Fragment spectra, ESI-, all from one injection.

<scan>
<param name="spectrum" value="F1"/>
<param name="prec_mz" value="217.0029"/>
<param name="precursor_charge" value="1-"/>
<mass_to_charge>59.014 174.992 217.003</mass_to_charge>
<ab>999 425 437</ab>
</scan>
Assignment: Neutral losses: C2H2O to 174.992. Fragments with one fitting formula: 59.014 C2H3O2-. Candidate ion formulas, none certain: C6H6N2O5P-, score 0.21. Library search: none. RT = 525 s Energy setting: 30.

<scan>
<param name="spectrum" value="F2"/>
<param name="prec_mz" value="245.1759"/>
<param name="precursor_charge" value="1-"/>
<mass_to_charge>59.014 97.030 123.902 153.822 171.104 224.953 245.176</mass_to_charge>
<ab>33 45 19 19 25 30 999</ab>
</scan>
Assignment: Fragments: 171.104 C9H15O3-, 97.030 C5H5O2-, 59.014 C2H3O2-. Ion formula probably C13H25O4-. RT = 429 s Energy setting: 30.

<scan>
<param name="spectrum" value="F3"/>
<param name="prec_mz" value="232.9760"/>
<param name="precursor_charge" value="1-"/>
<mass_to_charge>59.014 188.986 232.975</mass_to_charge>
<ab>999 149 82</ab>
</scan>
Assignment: Neutral losses: CO2 to 188.986. Fragments with one fitting formula: 59.014 C2H3O2-. Candidate ion formulas, none certain: C7H5O7S-, score 0.88. Top candidate: [M-H]- of C7H6O7S. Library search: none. RT = 362 s Energy setting: 30.

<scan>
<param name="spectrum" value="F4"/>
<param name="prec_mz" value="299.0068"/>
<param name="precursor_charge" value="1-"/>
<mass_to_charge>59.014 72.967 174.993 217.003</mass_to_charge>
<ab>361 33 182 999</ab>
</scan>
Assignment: Fragments with one fitting formula: 59.014 C2H3O2-. Candidate ion formulas, none certain: C8H11O10S-, score 0.11. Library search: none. RT = 363 s Energy setting: 30.

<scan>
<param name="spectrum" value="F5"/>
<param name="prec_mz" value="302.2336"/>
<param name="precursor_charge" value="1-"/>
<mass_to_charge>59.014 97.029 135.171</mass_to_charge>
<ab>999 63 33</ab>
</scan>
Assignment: Peaks explained: 97.029 C5H5O2-, 59.014 C2H3O2-. Ion formula probably C16H32NO4-. RT = 501 s Energy setting: 30.

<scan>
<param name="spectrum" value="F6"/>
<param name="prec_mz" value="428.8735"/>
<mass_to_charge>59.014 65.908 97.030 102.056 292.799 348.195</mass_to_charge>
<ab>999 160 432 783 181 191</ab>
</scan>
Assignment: Fragments with one fitting formula: 102.056 C4H8NO2-, 97.030 C5H5O2-, 59.014 C2H3O2-. Formula: undetermined. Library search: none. RT = 509 s Energy setting: 30.

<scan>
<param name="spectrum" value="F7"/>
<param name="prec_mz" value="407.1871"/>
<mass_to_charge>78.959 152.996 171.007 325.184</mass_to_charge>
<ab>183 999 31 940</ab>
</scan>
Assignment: Candidate ion formulas, none certain: C18H32O8P-, score 0.32. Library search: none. The spectrum may be mixed. RT = 512 s Energy setting: 30.

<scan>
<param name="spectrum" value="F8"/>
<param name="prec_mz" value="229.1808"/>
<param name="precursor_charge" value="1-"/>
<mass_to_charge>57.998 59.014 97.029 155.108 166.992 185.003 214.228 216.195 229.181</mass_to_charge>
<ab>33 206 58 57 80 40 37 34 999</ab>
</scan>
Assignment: Assigned ions: 155.108 C9H15O2-, 97.029 C5H5O2-, 59.014 C2H3O2-. Ion formula probably C13H25O3-. RT = 490 s Energy setting: 30.

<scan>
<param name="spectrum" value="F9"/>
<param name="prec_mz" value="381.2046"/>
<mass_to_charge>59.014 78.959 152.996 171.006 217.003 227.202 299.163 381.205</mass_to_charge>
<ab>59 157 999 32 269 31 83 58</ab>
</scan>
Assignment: Tentatively the lipid LPA 14:0 (C17H35O7P, [M-H]-). RT = 495 s Energy setting: 30.

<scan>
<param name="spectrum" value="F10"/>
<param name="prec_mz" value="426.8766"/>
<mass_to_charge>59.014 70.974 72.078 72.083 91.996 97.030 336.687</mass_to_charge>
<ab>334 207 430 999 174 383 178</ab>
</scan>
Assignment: Fragments with one fitting formula: 72.083 C4H10N-, 59.014 C2H3O2-. Formula: undetermined. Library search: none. RT = 502 s Energy setting: 30.

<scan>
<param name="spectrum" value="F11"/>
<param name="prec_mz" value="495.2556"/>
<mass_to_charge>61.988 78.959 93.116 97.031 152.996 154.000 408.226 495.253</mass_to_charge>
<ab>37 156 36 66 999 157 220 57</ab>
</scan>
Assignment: Likely the lipid LPS 16:1 (C22H42NO9P, [M-H]-). The selected precursor is its M+1 isotope peak. RT = 493 s Energy setting: 30.

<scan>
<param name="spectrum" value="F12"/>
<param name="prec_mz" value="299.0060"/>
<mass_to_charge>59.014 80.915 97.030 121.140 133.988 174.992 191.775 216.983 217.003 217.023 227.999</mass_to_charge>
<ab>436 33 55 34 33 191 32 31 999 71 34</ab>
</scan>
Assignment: Fragments with one fitting formula: 97.030 C5H5O2-, 59.014 C2H3O2-. Formula: undetermined. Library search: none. RT = 476 s Energy setting: 30.

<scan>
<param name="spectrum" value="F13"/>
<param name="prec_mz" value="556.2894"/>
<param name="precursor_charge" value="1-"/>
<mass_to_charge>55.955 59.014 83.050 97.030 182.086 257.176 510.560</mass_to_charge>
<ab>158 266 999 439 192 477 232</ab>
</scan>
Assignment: Candidate ion formulas, none certain: C24H47NO11P-, score 0.65. Top candidate: [M-H]- of C24H48NO11P. If C24H47NO11P-: fragment formulas: 257.176 C14H25O4-, 97.030 C5H5O2-, 83.050 C5H7O-. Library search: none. RT = 409 s Energy setting: 30.

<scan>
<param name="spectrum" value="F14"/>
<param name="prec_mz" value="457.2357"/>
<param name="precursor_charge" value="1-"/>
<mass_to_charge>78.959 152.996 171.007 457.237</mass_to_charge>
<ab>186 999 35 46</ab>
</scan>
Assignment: Peaks explained: 152.996 C3H6O5P-, 78.959 O3P-. Tentatively the lipid LPA 20:4 (C23H39O7P, [M-H]-). RT = 524 s Energy setting: 30.

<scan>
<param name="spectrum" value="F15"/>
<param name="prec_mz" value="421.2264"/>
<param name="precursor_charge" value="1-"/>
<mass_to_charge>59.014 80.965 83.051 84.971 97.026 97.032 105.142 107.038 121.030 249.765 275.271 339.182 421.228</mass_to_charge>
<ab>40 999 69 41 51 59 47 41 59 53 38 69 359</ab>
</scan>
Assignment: Main product ions: 339.182 C18H27O6-, 121.030 C7H5O2-, 83.051 C5H7O-, 80.965 HO3S-, 59.014 C2H3O2-. Ion C20H37O7S-, likely [M-H]- of C20H38O7S; structure open. RT = 499 s Energy setting: 30.
Structure candidates for C20H38O7S [M-H]-, most likely first: 34% Docusate, CCCCC(CC)COC(=O)CC(C(=O)OCC(CC)CCCC)S(=O)(=O)O; 8% 1,4-dioctoxy-1,4-dioxobutane-2-sulfonic acid, CCCCCCCCOC(=O)CC(C(=O)OCCCCCCCC)S(=O)(=O)O; 58% something else

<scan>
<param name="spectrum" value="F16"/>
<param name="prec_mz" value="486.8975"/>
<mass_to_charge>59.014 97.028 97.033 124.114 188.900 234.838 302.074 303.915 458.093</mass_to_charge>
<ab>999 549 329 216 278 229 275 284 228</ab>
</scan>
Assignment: Fragments with one fitting formula: 124.114 C8H14N-, 59.014 C2H3O2-. Formula: undetermined. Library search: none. RT = 490 s Energy setting: 30.

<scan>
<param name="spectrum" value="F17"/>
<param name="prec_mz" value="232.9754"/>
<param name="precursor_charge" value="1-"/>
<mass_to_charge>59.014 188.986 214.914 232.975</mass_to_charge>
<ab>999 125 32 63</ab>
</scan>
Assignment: Neutral losses: CO2 to 188.986. Fragments with one fitting formula: 59.014 C2H3O2-. Candidate ion formulas, none certain: C7H5O7S-, score 0.41. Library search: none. RT = 405 s Energy setting: 30.

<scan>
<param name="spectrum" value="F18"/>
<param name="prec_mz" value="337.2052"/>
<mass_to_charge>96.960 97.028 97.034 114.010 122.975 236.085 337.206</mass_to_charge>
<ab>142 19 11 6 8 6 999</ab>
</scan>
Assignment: [M-H]- of C16H34O5S; probably 2-tetradecoxyethyl hydrogen sulfate, CCCCCCCCCCCCCCOCCOS(=O)(=O)O or a near isomer. Class: Organic sulfuric acids and derivatives. A better scan would help confirm this. RT = 524 s Energy setting: 30.
Structure candidates for C16H34O5S [M-H]-, most likely first: 75% 2-tetradecoxyethyl hydrogen sulfate, CCCCCCCCCCCCCCOCCOS(=O)(=O)O; 25% something else

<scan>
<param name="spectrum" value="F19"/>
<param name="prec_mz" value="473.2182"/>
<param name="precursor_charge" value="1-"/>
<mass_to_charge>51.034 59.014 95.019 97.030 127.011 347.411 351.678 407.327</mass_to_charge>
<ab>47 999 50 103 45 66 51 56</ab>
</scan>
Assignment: Ion formula probably C26H33O8-. A better scan would help confirm this. RT = 451 s Energy setting: 30.

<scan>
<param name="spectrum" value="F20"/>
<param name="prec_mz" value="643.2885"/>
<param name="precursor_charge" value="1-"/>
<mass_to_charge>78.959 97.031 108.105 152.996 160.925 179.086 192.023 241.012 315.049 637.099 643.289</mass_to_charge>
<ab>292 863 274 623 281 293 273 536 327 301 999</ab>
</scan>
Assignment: Main product ions: 241.012 C6H10O8P-, 152.996 C3H6O5P-. Ion formula probably C31H48O12P-. RT = 508 s Energy setting: 30.

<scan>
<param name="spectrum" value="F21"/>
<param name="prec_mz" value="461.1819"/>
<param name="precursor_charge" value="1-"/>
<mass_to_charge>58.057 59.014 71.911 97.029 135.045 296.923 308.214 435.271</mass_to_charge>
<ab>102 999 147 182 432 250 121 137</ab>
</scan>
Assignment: Candidate ion formulas, none certain: C24H29O9-, score 0.65. Top candidate: [M-H]- of C24H30O9. If C24H29O9-: assigned ions: 135.045 C8H7O2-, 97.029 C5H5O2-, 59.014 C2H3O2-. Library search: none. RT = 390 s Energy setting: 30.

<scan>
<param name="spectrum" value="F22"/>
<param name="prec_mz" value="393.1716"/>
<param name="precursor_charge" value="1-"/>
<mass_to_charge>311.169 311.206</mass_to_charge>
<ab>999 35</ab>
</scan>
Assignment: Ion formula probably C19H30NaO5S-. This ion alone may not settle the call. RT = 491 s Energy setting: 30.

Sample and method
Organism or sample type: Mus musculus
Acquired on: Thermo Q Exactive Plus Orbitrap
Study design: Mouse N2A cells lacking Piezo1 were transfected with an empty tdTomato vector (mock), TMEM120A or TMEM120B. Lipid profiles were compared to test whether TMEM120A changes cellular lipid content, which could explain its inhibition of PIEZO2 channels.
Time: 48 hours after transfection
Material: Neuro2A cells
Method: negative ionization, reversed phase lipidomics
Strain: N2A Piezo1 knockout cell line
Sample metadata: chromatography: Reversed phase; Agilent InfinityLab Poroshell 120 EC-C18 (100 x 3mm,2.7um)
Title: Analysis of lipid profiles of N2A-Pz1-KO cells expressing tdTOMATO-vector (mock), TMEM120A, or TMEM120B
